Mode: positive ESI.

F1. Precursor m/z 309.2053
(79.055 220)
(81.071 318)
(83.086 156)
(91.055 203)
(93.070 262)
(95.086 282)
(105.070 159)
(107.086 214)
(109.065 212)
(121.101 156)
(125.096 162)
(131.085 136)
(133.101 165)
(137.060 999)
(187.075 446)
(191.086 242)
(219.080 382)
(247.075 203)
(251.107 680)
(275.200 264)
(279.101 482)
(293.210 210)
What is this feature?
Best ion formula, uncertain: C18H29O4+. Estimated probability 0.61. Retention time: 559 s.
Peak assignments: m/z 79.055 C6H7+; m/z 81.071 C6H9+; m/z 83.086 C6H11+; m/z 91.055 C7H7+; m/z 93.070 C7H9+; m/z 95.086 C7H11+; m/z 105.070 C8H9+; m/z 107.086 C8H11+; m/z 109.065 C7H9O+; m/z 121.101 C9H13+ (C9H16O4 lost); m/z 125.096 C8H13O+ (C10H16O3 lost); m/z 131.085 C10H11+ (C8H18O4 lost); m/z 133.101 C10H13+ (C8H16O4 lost); m/z 137.060 C8H9O2+ (C10H20O2 lost)

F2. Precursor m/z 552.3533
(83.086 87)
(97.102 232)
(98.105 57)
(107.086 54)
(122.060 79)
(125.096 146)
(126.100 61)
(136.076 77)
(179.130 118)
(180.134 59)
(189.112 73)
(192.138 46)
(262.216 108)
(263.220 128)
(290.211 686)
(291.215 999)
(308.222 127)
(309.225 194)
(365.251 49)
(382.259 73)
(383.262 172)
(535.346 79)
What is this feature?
Best ion formula, uncertain: C30H50NO8+. Retention time: 553 s.

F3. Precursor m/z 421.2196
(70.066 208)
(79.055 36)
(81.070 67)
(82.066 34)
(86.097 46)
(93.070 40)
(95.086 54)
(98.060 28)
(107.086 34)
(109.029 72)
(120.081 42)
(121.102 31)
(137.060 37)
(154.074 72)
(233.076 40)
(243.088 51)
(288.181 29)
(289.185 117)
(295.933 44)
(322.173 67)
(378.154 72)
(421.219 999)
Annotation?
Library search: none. No formula scored well. Fragments with one fitting formula: 121.102 C9H13+, 120.081 C8H10N+, 109.029 C6H5O2+, 107.086 C8H11+, 98.060 C5H8NO+, 95.086 C7H11+, 93.070 C7H9+, 86.097 C5H12N+, 82.066 C5H8N+, 81.070 C6H9+, 79.055 C6H7+. Often a marker: 120.081 (phenylalanine immonium), 86.097 (leucine or isoleucine immonium); isomers are possible. Retention time: 546 s.

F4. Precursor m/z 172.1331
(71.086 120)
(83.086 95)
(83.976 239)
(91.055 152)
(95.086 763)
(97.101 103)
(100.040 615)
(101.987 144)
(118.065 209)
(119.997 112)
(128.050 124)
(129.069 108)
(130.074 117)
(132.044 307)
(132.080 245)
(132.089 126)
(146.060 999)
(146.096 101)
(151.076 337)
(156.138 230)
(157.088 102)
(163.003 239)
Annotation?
Ion formula C9H18NO2+; adduct and structure open. Much of the strong signal is not assigned to this ion. Retention time: 560 s.

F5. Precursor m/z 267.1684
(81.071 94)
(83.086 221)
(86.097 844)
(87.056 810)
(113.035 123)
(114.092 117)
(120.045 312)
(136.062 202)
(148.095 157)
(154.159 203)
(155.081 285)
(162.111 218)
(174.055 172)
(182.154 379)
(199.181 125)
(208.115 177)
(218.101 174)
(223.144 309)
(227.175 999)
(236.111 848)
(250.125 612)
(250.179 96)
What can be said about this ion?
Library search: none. No formula scored well. Fragments with one fitting formula: 155.081 C7H11N2O2+, 154.159 C10H20N+, 136.062 C5H6N5+, 114.092 C6H12NO+, 87.056 C3H7N2O+, 86.097 C5H12N+, 83.086 C6H11+, 81.071 C6H9+. Often a marker: 136.062 (protonated adenine), 86.097 (leucine or isoleucine immonium); isomers are possible. Retention time: 560 s.

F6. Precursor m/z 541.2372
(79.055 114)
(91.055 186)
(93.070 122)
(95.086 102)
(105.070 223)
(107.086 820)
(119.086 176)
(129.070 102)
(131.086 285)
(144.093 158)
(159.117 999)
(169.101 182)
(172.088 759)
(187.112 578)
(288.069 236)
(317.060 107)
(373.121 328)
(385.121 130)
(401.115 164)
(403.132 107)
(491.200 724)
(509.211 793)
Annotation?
Best ion formula, uncertain: C29H37N2O6S+. Estimated probability 0.64. Retention time: 545 s.
Peak assignments: m/z 79.055 C6H7+; m/z 91.055 C7H7+; m/z 93.070 C7H9+; m/z 95.086 C7H11+; m/z 105.070 C8H9+; m/z 107.086 C8H11+; m/z 119.086 C9H11+; m/z 129.070 C10H9+; m/z 131.086 C10H11+; m/z 144.093 C11H12+•; m/z 159.117 C12H15+; m/z 169.101 C13H13+; m/z 172.088 C12H12O+•; m/z 187.112 C13H15O+; m/z 317.060 C15H13N2O4S+; m/z 491.200 C28H31N2O4S+ (CH6O2 lost); m/z 509.211 C28H33N2O5S+ (CH4O lost)

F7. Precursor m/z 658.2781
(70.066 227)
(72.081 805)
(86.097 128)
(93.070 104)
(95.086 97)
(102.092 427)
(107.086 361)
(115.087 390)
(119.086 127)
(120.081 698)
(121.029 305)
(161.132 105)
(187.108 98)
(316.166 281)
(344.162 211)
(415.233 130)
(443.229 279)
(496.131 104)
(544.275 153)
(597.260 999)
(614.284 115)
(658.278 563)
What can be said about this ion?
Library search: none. No formula scored well. Fragments with one fitting formula: 120.081 C8H10N+, 119.086 C9H11+, 115.087 C5H11N2O+, 107.086 C8H11+, 102.092 C5H12NO+, 95.086 C7H11+, 93.070 C7H9+, 86.097 C5H12N+. Often a marker: 120.081 (phenylalanine immonium); isomers are possible. Retention time: 557 s.

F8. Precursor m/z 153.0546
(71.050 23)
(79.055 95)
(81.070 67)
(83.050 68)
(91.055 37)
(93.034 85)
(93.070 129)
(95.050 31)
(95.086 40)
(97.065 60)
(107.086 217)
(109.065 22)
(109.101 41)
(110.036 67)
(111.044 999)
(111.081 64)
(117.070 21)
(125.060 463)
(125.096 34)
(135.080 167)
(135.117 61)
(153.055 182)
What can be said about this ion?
Ion C8H9O3+, likely [M+H]+ of C8H8O3; structure open. Estimated probability 0.72. Retention time: 555 s.
Peak assignments: m/z 79.055 C6H7+ (C2H2O3 lost); m/z 81.070 C6H9+ (C2O3 lost); m/z 83.050 C5H7O+ (C3H2O2 lost); m/z 93.034 C6H5O+ (C2H4O2 lost); m/z 97.065 C6H9O+ (C2O2 lost); m/z 111.044 C6H7O2+ (C2H2O lost); m/z 125.060 C7H9O2+ (CO lost); m/z 153.055 C8H9O3+ precursor
Candidates for C8H8O3 [M+H]+, with the chance of each: Vanillin, COc1cc(C=O)ccc1O, p=10%; not listed, p=90%

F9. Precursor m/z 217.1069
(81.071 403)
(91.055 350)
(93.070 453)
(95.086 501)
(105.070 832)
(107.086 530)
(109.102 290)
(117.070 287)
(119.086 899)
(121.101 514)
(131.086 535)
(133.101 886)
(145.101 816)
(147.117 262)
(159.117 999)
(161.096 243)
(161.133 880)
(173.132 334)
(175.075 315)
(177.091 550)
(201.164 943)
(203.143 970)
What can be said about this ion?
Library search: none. No formula scored well. Fragments with one fitting formula: 147.117 C11H15+, 109.102 C8H13+, 107.086 C8H11+, 95.086 C7H11+, 93.070 C7H9+, 91.055 C7H7+, 81.071 C6H9+. Often a marker: 91.055 (benzyl or tropylium); isomers are possible. Retention time: 544 s.

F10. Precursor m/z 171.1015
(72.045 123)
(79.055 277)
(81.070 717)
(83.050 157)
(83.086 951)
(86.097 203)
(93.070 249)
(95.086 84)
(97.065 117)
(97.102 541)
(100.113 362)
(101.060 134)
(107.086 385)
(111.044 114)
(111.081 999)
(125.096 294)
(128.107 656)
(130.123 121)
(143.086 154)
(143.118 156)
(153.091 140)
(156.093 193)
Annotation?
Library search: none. No formula scored well. Mass differences fit CH2O2 to 125.096, C2H4O2 to 111.081, CH2O2 + H2O to 107.086, C2H2O3 to 97.102. Fragments with one fitting formula: 125.096 C8H13O+, 111.081 C7H11O+, 111.044 C6H7O2+, 107.086 C8H11+, 101.060 C5H9O2+, 97.102 C7H13+, 97.065 C6H9O+, 95.086 C7H11+, 93.070 C7H9+, 83.086 C6H11+, 83.050 C5H7O+, 81.070 C6H9+, 79.055 C6H7+. Retention time: 548 s.

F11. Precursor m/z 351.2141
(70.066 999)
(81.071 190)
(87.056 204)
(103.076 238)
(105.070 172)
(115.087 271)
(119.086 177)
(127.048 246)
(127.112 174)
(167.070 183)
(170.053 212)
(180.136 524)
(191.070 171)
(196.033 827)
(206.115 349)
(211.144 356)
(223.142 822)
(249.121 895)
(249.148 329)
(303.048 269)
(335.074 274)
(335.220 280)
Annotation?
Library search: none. No formula scored well. Fragments with one fitting formula: 127.112 C8H15O+, 119.086 C9H11+, 115.087 C5H11N2O+, 105.070 C8H9+, 103.076 C5H11O2+, 87.056 C3H7N2O+, 81.071 C6H9+. Retention time: 550 s.

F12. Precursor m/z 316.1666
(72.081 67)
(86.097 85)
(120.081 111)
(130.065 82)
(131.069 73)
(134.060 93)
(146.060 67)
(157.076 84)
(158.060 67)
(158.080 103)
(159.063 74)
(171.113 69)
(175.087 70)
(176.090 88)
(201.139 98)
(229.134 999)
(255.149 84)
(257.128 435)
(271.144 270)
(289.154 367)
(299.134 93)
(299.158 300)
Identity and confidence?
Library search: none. No formula scored well. Fragments with one fitting formula: 171.113 C8H15N2O2+, 158.060 C10H8NO+, 157.076 C10H9N2+, 146.060 C9H8NO+, 130.065 C9H8N+, 120.081 C8H10N+, 86.097 C5H12N+. Retention time: 554 s.

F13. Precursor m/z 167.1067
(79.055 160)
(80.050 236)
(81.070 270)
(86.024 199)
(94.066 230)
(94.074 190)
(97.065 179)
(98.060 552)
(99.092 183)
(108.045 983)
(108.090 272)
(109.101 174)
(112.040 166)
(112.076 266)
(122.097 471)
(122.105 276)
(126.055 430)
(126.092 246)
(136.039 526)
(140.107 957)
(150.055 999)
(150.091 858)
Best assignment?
Ion C10H15O2+, likely [M+H]+ of C10H14O2; structure open. Much of the strong signal is not assigned to this ion. Retention time: 552 s.

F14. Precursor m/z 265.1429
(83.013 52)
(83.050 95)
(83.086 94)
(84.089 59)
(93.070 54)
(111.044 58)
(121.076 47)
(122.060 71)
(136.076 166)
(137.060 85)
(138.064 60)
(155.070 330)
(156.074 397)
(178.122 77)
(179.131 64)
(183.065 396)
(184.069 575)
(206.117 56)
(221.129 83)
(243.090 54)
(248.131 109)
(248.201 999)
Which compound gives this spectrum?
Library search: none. No formula scored well. Fragments with one fitting formula: 155.070 C8H11O3+, 137.060 C8H9O2+, 111.044 C6H7O2+, 93.070 C7H9+, 83.086 C6H11+, 83.050 C5H7O+, 83.013 C4H3O2+. Retention time: 553 s.

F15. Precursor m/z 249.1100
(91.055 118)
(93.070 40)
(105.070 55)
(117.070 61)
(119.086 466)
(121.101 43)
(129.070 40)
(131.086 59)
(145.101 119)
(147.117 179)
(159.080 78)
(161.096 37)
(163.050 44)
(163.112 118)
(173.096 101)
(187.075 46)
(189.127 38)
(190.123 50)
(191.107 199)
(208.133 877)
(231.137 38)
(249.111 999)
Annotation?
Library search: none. No formula scored well. Fragments with one fitting formula: 163.112 C11H15O+, 147.117 C11H15+, 119.086 C9H11+, 105.070 C8H9+, 91.055 C7H7+. Retention time: 546 s.

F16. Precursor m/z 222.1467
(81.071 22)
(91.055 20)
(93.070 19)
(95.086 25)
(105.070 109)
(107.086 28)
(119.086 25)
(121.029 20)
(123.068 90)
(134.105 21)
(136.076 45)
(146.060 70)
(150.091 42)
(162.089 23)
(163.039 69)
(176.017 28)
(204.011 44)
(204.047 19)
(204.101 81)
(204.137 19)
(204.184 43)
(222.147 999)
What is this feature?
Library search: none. No formula scored well. Mass differences fit H2O to 204.137. Fragments with one fitting formula: 150.091 C9H12NO+, 95.086 C7H11+, 81.071 C6H9+. Retention time: 549 s.

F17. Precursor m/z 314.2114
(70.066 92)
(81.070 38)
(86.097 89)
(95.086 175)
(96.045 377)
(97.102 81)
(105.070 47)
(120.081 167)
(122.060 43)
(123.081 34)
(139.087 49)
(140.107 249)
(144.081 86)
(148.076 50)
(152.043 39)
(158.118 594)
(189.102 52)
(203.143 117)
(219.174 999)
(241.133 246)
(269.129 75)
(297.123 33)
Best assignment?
Ion C20H28NO2+, likely [M+H]+ of C20H27NO2; structure open. Estimated probability 0.86. Retention time: 551 s.
Peak assignments: m/z 70.066 C4H8N+; m/z 86.097 C5H12N+; m/z 95.086 C7H11+; m/z 96.045 C5H6NO+; m/z 97.102 C7H13+; m/z 105.070 C8H9+; m/z 120.081 C8H10N+ (C12H18O2 lost); m/z 122.060 C7H8NO+ (C13H20O lost); m/z 140.107 C8H14NO+ (C12H14O lost); m/z 144.081 C10H10N+ (C10H18O2 lost); m/z 148.076 C9H10NO+ (C11H18O lost); m/z 158.118 C8H16NO2+ (C12H12 lost); m/z 203.143 C14H19O+ (C6H9NO lost); m/z 219.174 C15H23O+ (C5H5NO lost)

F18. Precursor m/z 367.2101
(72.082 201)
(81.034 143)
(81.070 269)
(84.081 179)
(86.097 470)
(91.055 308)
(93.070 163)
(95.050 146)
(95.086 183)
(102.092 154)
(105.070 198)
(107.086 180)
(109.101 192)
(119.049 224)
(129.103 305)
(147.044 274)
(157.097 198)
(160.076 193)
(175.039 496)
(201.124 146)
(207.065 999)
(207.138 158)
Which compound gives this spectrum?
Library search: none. No formula scored well. Fragments with one fitting formula: 160.076 C10H10NO+, 157.097 C7H13N2O2+, 129.103 C6H13N2O+, 109.101 C8H13+, 107.086 C8H11+, 105.070 C8H9+, 102.092 C5H12NO+, 95.086 C7H11+, 95.050 C6H7O+, 93.070 C7H9+, 91.055 C7H7+, 86.097 C5H12N+, 84.081 C5H10N+, 81.070 C6H9+. Often a marker: 91.055 (benzyl or tropylium), 86.097 (leucine or isoleucine immonium), 84.081 (lysine or pipecolate immonium); isomers are possible. Retention time: 544 s.

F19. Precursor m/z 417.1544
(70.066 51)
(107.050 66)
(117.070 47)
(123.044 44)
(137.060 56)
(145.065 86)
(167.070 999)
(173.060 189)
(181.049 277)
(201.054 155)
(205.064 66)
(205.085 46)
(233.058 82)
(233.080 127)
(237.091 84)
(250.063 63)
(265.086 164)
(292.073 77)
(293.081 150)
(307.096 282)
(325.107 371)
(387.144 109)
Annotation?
Ion C22H25O8+, likely [M+H]+ of C22H24O8; structure open. Estimated probability 0.79. Retention time: 546 s.
Peak assignments: m/z 107.050 C7H7O+; m/z 117.070 C9H9+; m/z 123.044 C7H7O2+; m/z 137.060 C8H9O2+; m/z 145.065 C10H9O+; m/z 167.070 C9H11O3+; m/z 173.060 C11H9O2+; m/z 181.049 C9H9O4+; m/z 201.054 C12H9O3+; m/z 205.085 C12H13O3+; m/z 237.091 C16H13O2+ (C6H12O6 lost); m/z 265.086 C17H13O3+ (C5H12O5 lost); m/z 307.096 C19H15O4+ (C3H10O4 lost); m/z 325.107 C19H17O5+ (C3H8O3 lost); m/z 387.144 C21H23O7+ (CH2O lost)

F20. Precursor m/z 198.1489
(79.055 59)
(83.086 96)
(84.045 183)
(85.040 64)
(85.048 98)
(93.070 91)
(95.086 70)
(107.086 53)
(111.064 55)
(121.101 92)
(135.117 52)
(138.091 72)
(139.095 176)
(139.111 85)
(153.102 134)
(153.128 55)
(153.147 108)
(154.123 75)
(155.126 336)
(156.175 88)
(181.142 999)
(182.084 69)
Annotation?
Best ion formula, uncertain: C11H20NO2+. Much of the strong signal is not assigned to this ion. Retention time: 552 s.

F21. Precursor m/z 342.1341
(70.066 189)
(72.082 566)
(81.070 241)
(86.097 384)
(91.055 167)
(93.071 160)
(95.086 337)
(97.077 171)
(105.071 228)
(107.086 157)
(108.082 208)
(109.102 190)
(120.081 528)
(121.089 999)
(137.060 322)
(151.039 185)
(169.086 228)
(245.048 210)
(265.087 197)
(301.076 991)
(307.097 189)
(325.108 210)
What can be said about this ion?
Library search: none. No formula scored well. Mass differences fit NH3 to 325.108, H2O + NH3 to 307.097. Fragments with one fitting formula: 169.086 C9H13O3+, 137.060 C8H9O2+, 120.081 C8H10N+, 107.086 C8H11+, 105.071 C8H9+, 95.086 C7H11+, 86.097 C5H12N+, 81.070 C6H9+. Often a marker: 120.081 (phenylalanine immonium), 86.097 (leucine or isoleucine immonium); isomers are possible. Retention time: 543 s.

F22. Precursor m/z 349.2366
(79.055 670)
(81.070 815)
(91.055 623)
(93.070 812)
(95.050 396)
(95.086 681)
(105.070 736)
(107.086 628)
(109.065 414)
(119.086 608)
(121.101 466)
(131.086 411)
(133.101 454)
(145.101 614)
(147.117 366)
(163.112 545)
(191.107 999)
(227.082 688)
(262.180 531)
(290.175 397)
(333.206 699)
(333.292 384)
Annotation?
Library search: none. No formula scored well. Fragments with one fitting formula: 163.112 C11H15O+, 147.117 C11H15+, 145.101 C11H13+, 133.101 C10H13+, 131.086 C10H11+, 121.101 C9H13+, 119.086 C9H11+, 109.065 C7H9O+, 107.086 C8H11+, 105.070 C8H9+, 95.086 C7H11+, 95.050 C6H7O+, 93.070 C7H9+, 91.055 C7H7+, 81.070 C6H9+, 79.055 C6H7+. Often a marker: 91.055 (benzyl or tropylium); isomers are possible. Retention time: 562 s.

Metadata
Mass spectrometer: Q Exactive
This injection: medium: OBA agar; extract: ethyl acetate; run type: medium control
Data set: Streptomyces scabiei 87.22 MYMm/YMSm/OBA positive and negative ionization mode
